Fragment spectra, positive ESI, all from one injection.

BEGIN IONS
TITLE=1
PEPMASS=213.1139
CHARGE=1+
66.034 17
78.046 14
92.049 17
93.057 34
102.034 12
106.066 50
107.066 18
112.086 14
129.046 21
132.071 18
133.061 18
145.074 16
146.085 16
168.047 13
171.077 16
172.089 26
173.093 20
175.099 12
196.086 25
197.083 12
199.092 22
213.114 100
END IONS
Best ion formula, uncertain: C12H13N4+. Observed at 1.0 min.

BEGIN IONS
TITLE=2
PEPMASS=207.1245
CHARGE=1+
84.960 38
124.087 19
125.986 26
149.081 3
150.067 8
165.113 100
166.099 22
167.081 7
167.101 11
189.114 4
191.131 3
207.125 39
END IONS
Best ion formula, uncertain: C10H15N4O+. This scan alone may not settle the call. Observed at 0.6 min.
Peaks: 124.087: C6H10N3+; 150.067: C7H8N3O+; 165.113: C8H13N4+; 207.125: C10H15N4O+ precursor

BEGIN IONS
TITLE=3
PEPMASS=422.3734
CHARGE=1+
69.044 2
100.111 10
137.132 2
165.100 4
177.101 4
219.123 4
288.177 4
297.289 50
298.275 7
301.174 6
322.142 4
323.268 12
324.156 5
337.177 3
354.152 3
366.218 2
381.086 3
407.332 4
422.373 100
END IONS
Tentative formulas, best first: C25H48N3O2+ (41% of fragment height). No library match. Observed at 1.1 min.

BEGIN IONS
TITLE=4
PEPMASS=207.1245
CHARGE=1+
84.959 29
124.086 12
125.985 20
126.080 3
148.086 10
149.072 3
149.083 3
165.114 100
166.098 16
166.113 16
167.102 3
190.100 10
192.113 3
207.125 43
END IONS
C10H15N4O+; most likely C10H14N4O as [M+H]+. No structure assigned. Observed at 1.2 min.
Peaks: 124.086: C6H10N3+; 148.086: C8H10N3+; 165.114: C8H13N4+; 166.098: C8H12N3O+; 207.125: C10H15N4O+ precursor

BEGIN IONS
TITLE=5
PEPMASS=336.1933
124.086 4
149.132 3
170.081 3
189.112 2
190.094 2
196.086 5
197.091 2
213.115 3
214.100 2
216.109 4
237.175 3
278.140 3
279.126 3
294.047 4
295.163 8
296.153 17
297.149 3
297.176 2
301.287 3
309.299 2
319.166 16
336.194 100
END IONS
Precursor loses NH3 to 319.166. By mass alone: 170.081 C8H12NO3+, 149.132 C11H17+, 124.086 C6H10N3+. No formula scored well. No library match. Observed at 1.1 min.

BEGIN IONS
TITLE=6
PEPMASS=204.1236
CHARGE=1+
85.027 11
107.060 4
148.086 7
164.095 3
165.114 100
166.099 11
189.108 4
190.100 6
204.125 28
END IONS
The ion is C9H18NO4+. This scan alone may not settle the call. Some main peaks are unassigned, so the spectrum may be mixed. Observed at 0.5 min.

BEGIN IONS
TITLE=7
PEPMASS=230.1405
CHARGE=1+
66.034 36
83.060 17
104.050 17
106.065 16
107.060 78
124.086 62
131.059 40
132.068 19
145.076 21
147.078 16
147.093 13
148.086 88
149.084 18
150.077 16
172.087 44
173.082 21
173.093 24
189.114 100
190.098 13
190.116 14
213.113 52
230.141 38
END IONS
Best ion formula, uncertain: C12H16N5+. Observed at 0.9 min.
Peaks: 66.034: C4H4N+; 83.060: C4H7N2+; 104.050: C7H6N+; 106.065: C7H8N+; 107.060: C6H7N2+; 124.086: C6H10N3+; 131.059: C8H7N2+; 132.068: C8H8N2+•; 145.076: C9H9N2+; 147.078: C8H9N3+•; 148.086: C8H10N3+; 150.077: C6H8N5+; 172.087: C10H10N3+; 173.082: C9H9N4+; 189.114: C10H13N4+; 213.113: C12H13N4+; 230.141: C12H16N5+ precursor

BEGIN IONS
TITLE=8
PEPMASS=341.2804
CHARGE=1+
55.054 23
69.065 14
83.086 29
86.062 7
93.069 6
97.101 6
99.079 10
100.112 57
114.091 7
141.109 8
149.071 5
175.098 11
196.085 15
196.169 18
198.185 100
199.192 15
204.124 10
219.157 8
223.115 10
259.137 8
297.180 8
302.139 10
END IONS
Tentatively CUDA (internal standard), O=C(O)CCCCCCCCCCCNC(=O)NC1CCCCC1 or a related isomer (C19H36N2O3, [M+H]+). Observed at 0.8 min.
Ranked candidates for C19H36N2O3 [M+H]+: CUDA (internal standard), O=C(O)CCCCCCCCCCCNC(=O)NC1CCCCC1: 52%; something else: 48%
Peaks: 55.054: C4H7+; 83.086: C6H11+; 93.069: C7H9+; 97.101: C7H13+; 99.079: C6H11O+; 100.112: C6H14N+; 114.091: C6H12NO+; 149.071: C8H9N2O+; 175.098: C11H13NO+•; 196.169: C12H22NO+; 198.185: C12H24NO+

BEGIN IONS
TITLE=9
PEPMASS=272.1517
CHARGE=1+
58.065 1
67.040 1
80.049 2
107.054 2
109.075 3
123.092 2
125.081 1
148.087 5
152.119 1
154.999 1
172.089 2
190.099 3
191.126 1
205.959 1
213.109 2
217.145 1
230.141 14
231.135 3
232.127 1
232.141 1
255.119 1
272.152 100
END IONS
Precursor loses C2H2O to 230.141. By mass alone: 123.092 C7H11N2+, 109.075 C6H9N2+, 80.049 C5H6N+, 58.065 C3H8N+. No formula scored well. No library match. Observed at 0.7 min.

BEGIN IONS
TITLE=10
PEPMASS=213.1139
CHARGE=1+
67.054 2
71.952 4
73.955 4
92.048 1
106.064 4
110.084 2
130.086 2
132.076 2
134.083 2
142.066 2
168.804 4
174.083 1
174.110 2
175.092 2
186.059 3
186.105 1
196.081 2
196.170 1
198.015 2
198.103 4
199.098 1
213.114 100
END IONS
Best ion formula, uncertain: C12H13N4+. This scan alone may not settle the call. Observed at 1.0 min.

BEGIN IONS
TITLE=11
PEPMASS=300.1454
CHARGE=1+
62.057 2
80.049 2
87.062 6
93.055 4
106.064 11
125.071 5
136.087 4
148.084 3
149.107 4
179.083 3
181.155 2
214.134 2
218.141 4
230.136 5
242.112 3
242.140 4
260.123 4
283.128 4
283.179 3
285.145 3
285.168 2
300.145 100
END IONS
By mass alone: 149.107 C9H13N2+, 136.087 C7H10N3+, 125.071 C6H9N2O+, 80.049 C5H6N+. No formula scored well. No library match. Observed at 0.6 min.

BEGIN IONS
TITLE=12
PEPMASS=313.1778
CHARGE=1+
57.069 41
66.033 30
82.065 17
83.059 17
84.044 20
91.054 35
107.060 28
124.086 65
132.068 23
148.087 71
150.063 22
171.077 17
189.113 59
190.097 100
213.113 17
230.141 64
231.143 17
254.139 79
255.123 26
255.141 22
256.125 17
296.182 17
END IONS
By mass alone: 148.087 C8H10N3+, 124.086 C6H10N3+, 107.060 C6H7N2+, 91.054 C7H7+, 84.044 C4H6NO+, 82.065 C5H8N+, 66.033 C4H4N+. No formula scored well. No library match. Observed at 1.1 min.

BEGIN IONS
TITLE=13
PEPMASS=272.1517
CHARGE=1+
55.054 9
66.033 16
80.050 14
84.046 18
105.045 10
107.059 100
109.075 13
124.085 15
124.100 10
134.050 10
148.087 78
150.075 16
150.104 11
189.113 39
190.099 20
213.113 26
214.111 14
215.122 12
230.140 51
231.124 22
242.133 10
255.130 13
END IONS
Precursor loses C2H2O to 230.140. By mass alone: 148.087 C8H10N3+, 105.045 C6H5N2+, 80.050 C5H6N+, 55.054 C4H7+. No formula scored well. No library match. Observed at 0.7 min.

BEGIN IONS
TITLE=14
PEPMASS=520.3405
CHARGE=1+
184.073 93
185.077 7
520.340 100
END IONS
C26H51NO7P+; most likely C26H50NO7P as [M+H]+. No structure assigned. Class: Glycerophospholipids. Observed at 1.1 min.
Peaks: 184.073: C5H15NO4P+

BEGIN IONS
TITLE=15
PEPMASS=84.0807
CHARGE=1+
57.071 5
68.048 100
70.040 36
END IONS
The ion is C5H10N+. This scan alone may not settle the call. Observed at 1.0 min.

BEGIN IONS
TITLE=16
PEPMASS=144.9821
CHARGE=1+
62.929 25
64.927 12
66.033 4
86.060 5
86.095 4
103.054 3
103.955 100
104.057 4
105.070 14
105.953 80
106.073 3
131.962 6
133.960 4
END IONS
Reads as inorganic or metal-containing ion. Observed at 0.7 min.

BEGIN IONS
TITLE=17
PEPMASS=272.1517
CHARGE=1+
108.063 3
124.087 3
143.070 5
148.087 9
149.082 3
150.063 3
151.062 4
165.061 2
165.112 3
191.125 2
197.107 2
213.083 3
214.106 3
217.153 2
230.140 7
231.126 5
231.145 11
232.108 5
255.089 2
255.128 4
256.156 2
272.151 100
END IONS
Precursor loses C2H2O to 230.140. By mass alone: 149.082 C7H9N4+, 124.087 C6H10N3+. No formula scored well. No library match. Observed at 0.9 min.

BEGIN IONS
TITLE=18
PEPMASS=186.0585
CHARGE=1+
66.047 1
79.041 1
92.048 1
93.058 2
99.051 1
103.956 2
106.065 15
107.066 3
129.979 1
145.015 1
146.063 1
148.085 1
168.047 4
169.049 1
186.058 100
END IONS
C8H12NO2S+; most likely C8H11NO2S as [M+H]+. No structure assigned. This scan alone may not settle the call. Observed at 0.9 min.
Peaks: 93.058: C6H7N+•; 106.065: C7H8N+; 168.047: C8H10NOS+; 186.058: C8H12NO2S+ precursor

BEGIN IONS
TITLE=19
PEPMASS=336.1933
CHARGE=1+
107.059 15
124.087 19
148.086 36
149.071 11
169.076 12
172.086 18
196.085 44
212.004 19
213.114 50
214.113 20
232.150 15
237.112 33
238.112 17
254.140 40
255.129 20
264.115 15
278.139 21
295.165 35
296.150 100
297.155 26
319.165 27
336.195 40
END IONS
Precursor loses NH3 to 319.165. By mass alone: 148.086 C8H10N3+, 124.087 C6H10N3+. No formula scored well. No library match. Observed at 0.5 min.

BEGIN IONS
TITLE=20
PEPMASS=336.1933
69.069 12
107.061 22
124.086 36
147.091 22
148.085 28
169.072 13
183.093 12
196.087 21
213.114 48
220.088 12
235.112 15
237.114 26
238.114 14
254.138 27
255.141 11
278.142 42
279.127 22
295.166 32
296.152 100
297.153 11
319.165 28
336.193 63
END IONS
Precursor loses NH3 to 319.165. By mass alone: 107.061 C6H7N2+. No formula scored well. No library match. Observed at 1.1 min.

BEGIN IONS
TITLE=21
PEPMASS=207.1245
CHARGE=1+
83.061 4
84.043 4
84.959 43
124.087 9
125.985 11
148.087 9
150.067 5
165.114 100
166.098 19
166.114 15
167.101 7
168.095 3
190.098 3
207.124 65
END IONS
C10H15N4O+; most likely C10H14N4O as [M+H]+. No structure assigned. Observed at 0.7 min.
Peaks: 83.061: C4H7N2+; 124.087: C6H10N3+; 148.087: C8H10N3+; 165.114: C8H13N4+; 166.098: C8H12N3O+; 207.124: C10H15N4O+ precursor

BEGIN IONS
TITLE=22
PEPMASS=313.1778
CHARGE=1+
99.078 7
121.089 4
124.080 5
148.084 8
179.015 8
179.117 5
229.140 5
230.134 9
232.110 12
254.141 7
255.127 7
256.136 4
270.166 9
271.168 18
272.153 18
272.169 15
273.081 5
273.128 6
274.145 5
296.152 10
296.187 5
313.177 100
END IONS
Precursor loses NH3 to 296.152. No formula scored well. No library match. Observed at 0.5 min.

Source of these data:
Organism: Mus musculus
Study design: Metabolite profiles of mouse gastric antrum and corpus tissue are compared with their isolated glands. The design supports comparing antrum with corpus, and each tissue with its isolated glands.
Method: lipidomics CSH positive MS/MS
Material: gastric antrum isolated glands
Title: Metabolomics Workbench ST000354 - GNPS - Metabolite comparison of mouse gastric tissue and glands
